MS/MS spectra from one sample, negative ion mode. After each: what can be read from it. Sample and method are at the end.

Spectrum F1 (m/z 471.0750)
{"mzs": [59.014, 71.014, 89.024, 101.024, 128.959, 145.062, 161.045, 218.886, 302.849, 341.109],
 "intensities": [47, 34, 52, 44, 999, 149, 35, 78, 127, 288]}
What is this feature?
Low-mass fragments fit 145.062 C5H9N2O3-, 89.024 C3H5O3-.

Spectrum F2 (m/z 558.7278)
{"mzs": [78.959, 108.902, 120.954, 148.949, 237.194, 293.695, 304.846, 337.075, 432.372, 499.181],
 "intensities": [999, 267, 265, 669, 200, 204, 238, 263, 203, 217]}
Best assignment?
Reads as inorganic or metal-containing ion. (p = 0.65).

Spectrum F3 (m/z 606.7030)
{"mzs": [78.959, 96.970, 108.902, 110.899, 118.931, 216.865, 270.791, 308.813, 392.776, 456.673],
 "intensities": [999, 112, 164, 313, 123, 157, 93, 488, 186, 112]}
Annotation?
Reads as inorganic or metal-containing ion. (p = 0.65).
